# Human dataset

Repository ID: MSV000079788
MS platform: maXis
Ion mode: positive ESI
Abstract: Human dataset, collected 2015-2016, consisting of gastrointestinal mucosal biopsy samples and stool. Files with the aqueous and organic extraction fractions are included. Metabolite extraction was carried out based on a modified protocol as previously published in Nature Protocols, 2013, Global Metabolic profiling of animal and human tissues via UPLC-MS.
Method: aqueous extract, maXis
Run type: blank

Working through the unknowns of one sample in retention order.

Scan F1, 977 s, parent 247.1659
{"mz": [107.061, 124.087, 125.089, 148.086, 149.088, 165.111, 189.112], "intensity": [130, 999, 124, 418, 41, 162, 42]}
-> Tentative composition C12H19N6+.
Fragment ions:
107.061 C6H7N2+ (C6H12N4 lost)
124.087 C6H10N3+ (C6H9N3 lost)
148.086 C8H10N3+ (C4H9N3 lost)
189.112 C10H13N4+ (C2H6N2 lost)

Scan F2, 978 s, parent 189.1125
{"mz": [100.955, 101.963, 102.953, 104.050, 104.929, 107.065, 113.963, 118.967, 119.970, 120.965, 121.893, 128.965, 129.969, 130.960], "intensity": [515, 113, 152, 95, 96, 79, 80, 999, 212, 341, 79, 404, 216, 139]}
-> Tentative composition C10H13N4+. This scan alone may not settle the call. Some main peaks are unassigned, so the spectrum may be mixed.

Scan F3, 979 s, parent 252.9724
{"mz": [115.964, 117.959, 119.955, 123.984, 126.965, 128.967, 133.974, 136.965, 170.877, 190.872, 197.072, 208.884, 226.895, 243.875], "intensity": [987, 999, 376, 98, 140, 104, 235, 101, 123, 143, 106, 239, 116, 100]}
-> Likely inorganic or metal-containing ion. This scan alone may not settle the call.

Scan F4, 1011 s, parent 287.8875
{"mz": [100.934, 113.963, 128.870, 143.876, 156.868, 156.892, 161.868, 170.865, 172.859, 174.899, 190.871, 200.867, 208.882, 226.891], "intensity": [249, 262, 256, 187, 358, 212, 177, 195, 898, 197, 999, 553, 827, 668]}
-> Likely inorganic or metal-containing ion. This scan alone may not settle the call.

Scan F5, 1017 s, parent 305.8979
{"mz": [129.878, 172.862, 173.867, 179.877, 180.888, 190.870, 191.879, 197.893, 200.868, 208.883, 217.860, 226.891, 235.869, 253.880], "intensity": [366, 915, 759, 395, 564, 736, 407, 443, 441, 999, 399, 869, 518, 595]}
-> Likely inorganic or metal-containing ion.
